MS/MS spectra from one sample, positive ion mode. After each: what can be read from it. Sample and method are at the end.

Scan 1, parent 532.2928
strong (>30%): 126.020 [C2H8NO3S+] 127.085 258.159 286.154 307.241 478.262 [C26H40NO5S+ loss of 3 H2O]
medium (5-30%): 159.090 253.193 [C19H25+] 460.251 [C26H38NO4S+ loss of H8O4] 479.266
ID: Ion C26H46NO8S+, likely [M+H]+ of C26H45NO8S; structure open. Class: Steroids and steroid derivatives. tR 4.1 min.
Structure candidates for C26H45NO8S [M+H]+, most likely first: 0.45 CC(CC(O)C(=O)NCCS(=O)(=O)O)C1CCC2C3C(O)CC4CC(O)CCC4(C)C3CC(O)C12C; 0.07 CC(CC(O)C(=O)NCCS(=O)(=O)O)C1CC(O)C2C3C(O)CC4CC(O)CCC4(C)C3CCC12C; 0.48 other

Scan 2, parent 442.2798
strong (>30%): 84.043 [C4H6NO+] 102.054 [C4H8NO2+] 130.048 [C5H8NO3+] 148.060 [C5H10NO4+]
medium (5-30%): 91.053 [C7H7+] 121.100 [C9H13+] 133.100 [C10H13+] 149.061 177.053 [C10H9O3+] 277.213 [C18H29O2+]
ID: Ion C23H40NO7+, likely [M+H]+ of C23H39NO7; structure open. Class: Carboxylic acids and derivatives. tR 4.7 min.

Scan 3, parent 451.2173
strong (>30%): 86.095 [C5H12N+] 123.042 179.033 273.074 [C15H13O5+]
medium (5-30%): 120.078 [C8H10N+] 151.037 [C8H7O3+] 255.064 274.078 322.247 435.331
ID: Ion C21H31N4O7+, likely [M+H]+ of C21H30N4O7; structure open. Class: Polypeptides. This scan alone may not settle the call. tR 3.3 min.
Structure candidates for C21H30N4O7 [M+H]+, most likely first: 0.13 CC(C)CC(NC(=O)CNC(=O)C(CC(=O)O)NC(=O)C(N)Cc1ccccc1)C(=O)O (in silico); 0.05 CCC(C)C(NC(=O)CNC(=O)C(CC(=O)O)NC(=O)C(N)Cc1ccccc1)C(=O)O (in silico); 0.82 other

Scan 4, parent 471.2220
strong (>30%): 123.043 [C7H7O2+] 277.178 [C17H25O3+]
medium (5-30%): 85.028 [C4H5O2+] 98.981 109.101 [C8H13+] 147.042 [C9H7O2+] 249.182 [C16H25O2+] 278.185 293.211 [C18H29O3+] 295.188 [C17H27O4+]
ID: Ion C23H35O10+, likely [M+H]+ of C23H34O10; structure open. tR 4.6 min.

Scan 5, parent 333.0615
strong (>30%): 226.071 241.095 [C12H14N2NaO2+ loss of N2O2S] 255.112 283.105
medium (5-30%): 213.100 [C11H14N2NaO+] 227.116 236.124 240.089 242.098 333.060 [C12H14N4NaO4S+ (precursor)]
ID: [M+Na]+ of C12H14N4O4S, probably Sulfadimethoxine, COc1cc(NS(=O)(=O)c2ccc(N)cc2)nc(OC)n1. Class: Benzene and substituted derivatives. Another ion of the same compound would help confirm this. tR 3.8 min.

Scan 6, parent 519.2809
strong (>30%): 116.069 [C5H10NO2+] 120.079 [C8H10N+] 173.127 [C8H17N2O2+] 177.053 [C10H9O3+] 201.122 [C9H17N2O3+] 211.142 [C11H19N2O2+] 229.153 [C11H21N2O3+] 239.137 [C12H19N2O3+] 263.138
medium (5-30%): 86.095 [C5H12N+]
ID: Ion C26H39N4O7+, likely [M+H]+ of C26H38N4O7; structure open. This scan alone may not settle the call. tR 3.3 min.

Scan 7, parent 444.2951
strong (>30%): 84.043 [C4H6NO+] 102.054 [C4H8NO2+] 130.048 [C5H8NO3+] 148.058 [C5H10NO4+]
medium (5-30%): 109.097 131.053 161.132 [C12H17+] 261.025 279.231 [C18H31O2+] 335.024
ID: [M+H]+ of C23H41NO7; a weak lead is 2-(17-carboxyheptadecanoylamino)pentanedioic acid, O=C(O)CCCCCCCCCCCCCCCCC(=O)NC(CCC(=O)O)C(=O)O or something close to it. Class: Carboxylic acids and derivatives. tR 4.8 min.
Structure candidates for C23H41NO7 [M+H]+, most likely first: 0.17 2-(17-carboxyheptadecanoylamino)pentanedioic acid, O=C(O)CCCCCCCCCCCCCCCCC(=O)NC(CCC(=O)O)C(=O)O; 0.05 O=C(O)CCC(NC(=O)CCCCCCCC1OC1CCCCCCCCO)C(=O)O (in silico); 0.04 CCCCCCC(O)CC1OC1CCCCCCCC(=O)NC(CCC(=O)O)C(=O)O (in silico); 0.74 other

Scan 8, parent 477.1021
strong (>30%): 299.054 [C16H11O6+] 301.069 [C16H13O6+]
medium (5-30%): 286.046 300.056 302.072
weak (<5%): 86.095 126.019 173.128 187.105 256.145
ID: [M+H]+ of C22H20O12; a weak lead is Diosmetin 7-glucuronide, COc1ccc(-c2cc(=O)c3c(O)cc(OC4OC(C(=O)O)C(O)C(O)C4O)cc3o2)cc1O or something close to it. Class: Flavonoids. tR 3.7 min.

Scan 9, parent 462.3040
strong (>30%): 120.079 [C8H10N+] 130.048 [C5H8NO3+] 170.117 [C9H16NO2+] 285.075
medium (5-30%): 84.041 116.070 [C5H10NO2+] 148.059 [C5H10NO4+] 271.205 277.216 286.081
ID: Ion C23H44NO8+, likely [M+H]+ of C23H43NO8; structure open. This scan alone may not settle the call. tR 4.2 min.
Structure candidates for C23H43NO8 [M+H]+, most likely first: 0.11 O=C(O)CCC(NC(=O)CCCCCCCC(O)C(O)CCCCCCCCO)C(=O)O (in silico); 0.89 other

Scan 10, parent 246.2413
strong (>30%): 246.241 [C14H32NO2+ (precursor)]
medium (5-30%): 70.065 88.075 102.089 106.084 202.216 [C12H28NO+ loss of C2H4O] 228.233
weak (<5%): 131.048 184.203 [C12H26N+ loss of C2H6O2] 212.029
ID: Ion formula C14H32NO2+; adduct and structure open. tR 4.5 min.

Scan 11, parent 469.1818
strong (>30%): 191.079 [C10H11N2O2+] 307.126 [C15H19N2O5+] 325.138
medium (5-30%): 147.043 [C9H7O2+] 177.053 [C10H9O3+] 192.082 229.152 [C11H21N2O3+] 289.117 [C15H17N2O4+] 308.133 [C12H22NO8+] 326.138
ID: Tentative composition C21H29N2O10+. tR 3.3 min.

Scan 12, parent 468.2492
strong (>30%): 147.043 [C9H7O2+] 177.053 [C10H9O3+] 234.111 [C13H16NO3+] 322.211
medium (5-30%): 145.027 [C9H5O2+] 178.057 204.101 [C12H14NO2+] 292.201 305.186 468.247 [C26H34N3O5+ (precursor)]
ID: [M+H]+ of C26H33N3O5; a weak lead is COc1cc(C=CC(=O)NCCCCNCCCNC(=O)C=Cc2ccc(O)cc2)ccc1O or something close to it. tR 3.4 min.
Structure candidates for C26H33N3O5 [M+H]+, most likely first: 0.04 COc1cc(C=CC(=O)NCCCCNCCCNC(=O)C=Cc2ccc(O)cc2)ccc1O; 0.04 COc1cc(C=CC(=O)NCCCN(CCCCN)C(=O)C=Cc2ccc(O)cc2)ccc1O; 0.03 COc1cc(C=CC(=O)NCCCNCCCCNC(=O)C=Cc2ccc(O)cc2)ccc1O; 0.03 COc1cc(C=CC(=O)N(CCCCN)CCCNC(=O)C=Cc2ccc(O)cc2)ccc1O; 0.86 other

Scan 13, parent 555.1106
strong (>30%): 307.055 308.060 511.121 [C24H24NaO11+ loss of CO2]
medium (5-30%): 120.078 151.037 285.074 [C16H13O5+] 469.107 [C22H22NaO10+ loss of C3H2O3] 513.126 553.281 555.110 [C25H24NaO13+ (precursor)]
ID: [M+Na]+ of C25H24O13; a weak lead is Maackiain-3-O-glucosyl-6''-O-malonate, O=C(O)CC(=O)OCC1OC(Oc2ccc3c(c2)OCC2c4cc5c(cc4OC32)OCO5)C(O)C(O)C1O or something close to it. tR 3.5 min.
Structure candidates for C25H24O13 [M+Na]+, most likely first: 0.55 Maackiain-3-O-glucosyl-6''-O-malonate, O=C(O)CC(=O)OCC1OC(Oc2ccc3c(c2)OCC2c4cc5c(cc4OC32)OCO5)C(O)C(O)C1O; 0.10 COc1cc(OC2OC(COC(=O)CC(=O)O)C(O)C(O)C2O)c2occ(-c3ccc(O)cc3)c(=O)c2c1; 0.08 Biochanin A 7-(6-malonylglucoside), COc1ccc(-c2coc3cc(OC4OC(COC(=O)CC(=O)O)C(O)C(O)C4O)cc(O)c3c2=O)cc1; 0.27 other

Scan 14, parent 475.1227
strong (>30%): 271.058 [C15H11O5+]
medium (5-30%): 85.027 [C4H5O2+] 141.015 144.100 151.110 [C10H15O+] 253.142 272.063 299.138
weak (<5%): 164.036 256.152
ID: [M+H]+ of C23H22O11; a weak lead is Apigenin 7-O-(6''-O-acetylglucoside), CC(=O)OCC1OC(Oc2cc(O)c3c(=O)cc(-c4ccc(O)cc4)oc3c2)C(O)C(O)C1O or something close to it. tR 4.0 min.

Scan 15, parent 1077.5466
strong (>30%): 421.345 439.356 [C30H47O2+] 457.366 [C30H49O3+]
medium (5-30%): 133.048 [C5H9O4+] 141.017 [C6H5O4+] 145.049 [C6H9O4+] 159.027 [C6H7O5+] 422.350 440.361 458.370
ID: [M+H]+ of C52H84O23; a weak lead is CC1(C)CC2C3=CCC4C5(C)CCC(OC6OC(C(=O)O)C(O)C(O)C6OC6OC(CO)C(O)C(O)C6O)C(C)(CO)C5CCC4(C)C3(C)CCC2(C)C(OC2OCC(O)C(OC3OCC(O)C(O)C3O)C2O)C1O or something close to it. tR 4.0 min.

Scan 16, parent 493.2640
strong (>30%): 493.262 [C22H38N4NaO7+ (precursor)]
medium (5-30%): 177.054 [C10H9O3+] 237.120 264.133 283.125 350.204 351.205 378.198 396.210 475.253 [C22H36N4NaO6+ loss of H2O]
ID: Ion C22H38N4NaO7+, likely [M+Na]+ of C22H38N4O7; structure open. This scan alone may not settle the call. tR 3.7 min.

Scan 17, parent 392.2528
strong (>30%): 120.079 [C8H10N+]
medium (5-30%): 86.095 [C5H12N+] 121.080 132.087 147.041 151.036 179.063 230.151 [C15H20NO+] 233.164 [C14H21N2O+] 245.183 [C12H25N2O3+]
ID: [M+H]+ of C21H33N3O4; a weak lead is Phe-Leu-Ile, CCC(C)C(NC(=O)C(CC(C)C)NC(=O)C(N)Cc1ccccc1)C(=O)O or something close to it. tR 3.8 min.

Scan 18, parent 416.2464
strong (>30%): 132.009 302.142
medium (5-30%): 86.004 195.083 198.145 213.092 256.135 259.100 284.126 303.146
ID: Tentative formulas, best first: C21H38NO5S+, score 0.50. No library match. tR 4.7 min.

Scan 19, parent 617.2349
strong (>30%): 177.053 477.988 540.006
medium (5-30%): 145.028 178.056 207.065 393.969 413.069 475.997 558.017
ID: Ion C30H37N2O12+, likely [M+H]+ of C30H36N2O12; structure open. Some main peaks are unassigned, so the spectrum may be mixed. tR 3.6 min.

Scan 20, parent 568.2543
strong (>30%): 389.229 390.228 429.224
medium (5-30%): 161.130 [C12H17+] 345.199 [C19H30NaO4+] 391.239 430.230 565.362 566.390
weak (<5%): 107.008 [C4H4NaO2+]
ID: Ion C26H43NNaO9S+, likely [M+Na]+ of C26H43NO9S; structure open. Another ion of the same compound would help confirm this. tR 5.0 min.

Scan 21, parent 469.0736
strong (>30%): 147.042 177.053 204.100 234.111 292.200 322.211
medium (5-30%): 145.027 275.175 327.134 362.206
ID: Ion formula C21H18NaO11+; adduct and structure open. Another ion of the same compound would help confirm this. tR 3.4 min.

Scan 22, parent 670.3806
strong (>30%): 494.347 [C28H48NO6+] 495.349
medium (5-30%): 85.028 [C4H5O2+] 123.041 [C7H7O2+] 165.089 [C10H13O2+] 333.241 [C21H33O3+] 334.246 435.271 [C25H39O6+] 496.353 670.381 [C34H56NO12+ (precursor)]
ID: Ion C34H56NO12+, likely [M+H]+ of C34H55NO12; structure open. tR 5.0 min.
Structure candidates for C34H55NO12 [M+H]+, most likely first: 0.22 C[N+](C)(C)CC(CC(=O)[O-])OC(=O)CCCCCCCCCCCCCCc1cc(O)cc(OC2OC(C(=O)O)C(O)C(O)C2O)c1 (in silico); 0.78 other

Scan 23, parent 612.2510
strong (>30%): 478.262 479.263
medium (5-30%): 126.020 [C2H8NO3S+] 177.054 [C10H9O3+] 181.048 [C9H9O4+] 197.133 253.193 [C19H25+] 307.241 335.235 460.253
ID: Ion C26H46NO11S2+, likely [M+H]+ of C26H45NO11S2; structure open. Class: Steroids and steroid derivatives. tR 3.7 min.

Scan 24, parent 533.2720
strong (>30%): 357.239 533.272 [C27H42NaO9+ (precursor)]
medium (5-30%): 199.020 [C6H8NaO6+] 358.243
weak (<5%): 162.999 359.246 375.248 412.304
ID: Ion C27H42NaO9+, likely [M+Na]+ of C27H42O9; structure open. Class: Steroids and steroid derivatives. tR 4.6 min.
Structure candidates for C27H42O9 [M+Na]+, most likely first: 0.08 17alpha-hydroxypregnanolone glucuronide, CC(=O)C1(O)CCC2C3CCC4CC(OC5OC(C(=O)O)C(O)C(O)C5O)CCC4(C)C3CCC21C; 0.06 CC12CCC(O)CC1CCC1C2CCC2(C)C(C(=O)COC3OC(C(=O)O)C(O)C(O)C3O)CCC12; 0.86 other

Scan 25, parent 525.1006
strong (>30%): 255.064 [C15H11O4+] 277.046 481.110 [C23H22NaO10+ loss of CO2]
medium (5-30%): 256.067 278.050 293.012 439.098 455.064 482.114 525.099 [C24H22NaO12+ (precursor)]
ID: Likely Malonyldaidzin, O=C(O)CC(=O)OCC1OC(Oc2ccc3c(=O)c(-c4ccc(O)cc4)coc3c2)C(O)C(O)C1O or a close isomer (C24H22O12, [M+Na]+). tR 3.4 min.
Structure candidates for C24H22O12 [M+Na]+, most likely first: 0.42 Malonyldaidzin, O=C(O)CC(=O)OCC1OC(Oc2ccc3c(=O)c(-c4ccc(O)cc4)coc3c2)C(O)C(O)C1O; 0.07 O=C(O)CC(=O)OCC1OC(Oc2cc(O)c3c(=O)c(-c4ccccc4)coc3c2)C(O)C(O)C1O; 0.51 other

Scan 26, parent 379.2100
strong (>30%): 110.070 121.063 [C8H9O+] 132.079 147.115 [C11H15+] 157.099 [C12H13+] 159.089 170.059 307.167 [C21H23O2+ loss of H8O4]
medium (5-30%): 130.064 279.172 [C20H23O+]
ID: Ion C21H31O6+, likely [M+H]+ of C21H30O6; structure open. Class: Steroids and steroid derivatives. This scan alone may not settle the call. tR 3.6 min.
Structure candidates for C21H30O6 [M+H]+, most likely first: 0.13 CC12CCC(=O)C=C1CCC1C2C(O)CC2(C)C1CCC2(O)C(=O)C(O)O; 0.07 18-hydroxycortisol, CC12CCC(=O)C=C1CCC1C2C(O)CC2(CO)C1CCC2(O)C(=O)CO; 0.05 CC12CCC(=O)C=C1CC(O)C1C2C(O)CC2(C)C1CCC2(O)C(=O)CO; 0.05 CC12CCC(=O)C=C1CCC1C2C(O)CC23COC(O)(CO)C2(O)CCC13; 0.04 CC12CCC(=O)C=C1CCC1C2C(O)CC2(C)C(O)(C(=O)CO)CCC12O; 0.66 other

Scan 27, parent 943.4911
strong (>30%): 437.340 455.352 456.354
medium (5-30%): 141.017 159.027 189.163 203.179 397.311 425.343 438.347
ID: Formula: undetermined. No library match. tR 5.0 min.

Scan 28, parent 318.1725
strong (>30%): 212.145 [C12H22NS+] 258.151 [C13H24NO2S+ loss of C2H4O2]
medium (5-30%): 70.064 [C4H8N+] 151.110 [C10H15O+] 166.157 [C11H20N+] 186.131 [C10H20NS+] 213.149 259.145 272.166 [C14H26NO2S+ loss of CH2O2]
weak (<5%): 214.142 [C11H20NO3+]
ID: Ion C15H28NO4S+, likely [M+H]+ of C15H27NO4S; structure open. tR 4.8 min.

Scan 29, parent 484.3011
strong (>30%): 484.301 [C24H42N3O7+ (precursor)]
medium (5-30%): 110.070 [C5H8N3+] 120.078 [C8H10N+] 156.076 [C6H10N3O2+] 233.163 [C14H21N2O+] 261.159 420.286 [C23H38N3O4+ loss of CH2O2 + H2O] 438.296 [C23H40N3O5+ loss of CH2O2] 466.291 [C24H40N3O6+ loss of H2O] 482.285
ID: Tentative composition C24H42N3O7+. This scan alone may not settle the call. tR 3.8 min.

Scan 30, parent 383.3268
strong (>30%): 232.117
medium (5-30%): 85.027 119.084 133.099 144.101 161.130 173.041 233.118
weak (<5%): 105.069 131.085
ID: Tentative composition C22H43N2O3+. This scan alone may not settle the call. Some main peaks are unassigned, so the spectrum may be mixed. tR 4.8 min.

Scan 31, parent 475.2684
strong (>30%): 123.042 [C7H7O2+] 147.042 [C9H7O2+] 277.177 [C17H25O3+] 278.183 281.225 [C21H29+] 299.235 [C21H31O+]
medium (5-30%): 124.046 148.045 282.225 300.238
ID: Tentative composition C27H39O7+. tR 4.6 min.

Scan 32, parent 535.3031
strong (>30%): 148.002 395.255 413.264 484.248 502.260
medium (5-30%): 337.251 359.233 [C18H35N2O3S+] 462.264 520.271 535.298 [C25H47N2O8S+ (precursor)]
ID: Tentative composition C25H47N2O8S+. This scan alone may not settle the call. tR 4.4 min.
Structure candidates for C25H46N2O8S [M+H]+, most likely first: 0.13 C[N+](C)(C)CC(CC(=O)[O-])OC(=O)CCCCCCCC=CCCCCCC(=O)NCCS(=O)(=O)O (in silico); 0.87 other

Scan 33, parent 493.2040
strong (>30%): 165.090 [C10H13O2+] 317.170 [C17H26NaO4+]
medium (5-30%): 107.085 [C8H11+] 136.075 165.054 [C9H9O3+] 173.129 184.073 195.002 318.174 493.202 [C23H34NaO10+ (precursor)]
ID: Ion C23H34NaO10+, likely [M+Na]+ of C23H34O10; structure open. This scan alone may not settle the call. tR 4.6 min.

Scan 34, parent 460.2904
strong (>30%): 130.048 [C5H8NO3+] 148.059 [C5H10NO4+] 285.074
medium (5-30%): 84.043 [C4H6NO+] 102.053 [C4H8NO2+] 120.078 147.115 [C11H15+] 151.112 [C10H15O+] 277.215 [C18H29O2+] 286.078
ID: Ion C23H42NO8+, likely [M+H]+ of C23H41NO8; structure open. tR 4.2 min.
Structure candidates for C23H41NO8 [M+H]+, most likely first: 0.13 O=C(O)CCCCCCCC(O)CCCCCCCCC(=O)NC(CCC(=O)O)C(=O)O (in silico); 0.87 other

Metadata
Species: Mus musculus
Acquired on: maXis
This injection: method: C18 reverse phase, positive ESI, Bruker maXis Impact; extract: 50% methanol; time: day 0; sex: female; health: healthy; treatment: Salmonella infection; material: feces
Project: SEED - Mouse Fecal Samples
Accession: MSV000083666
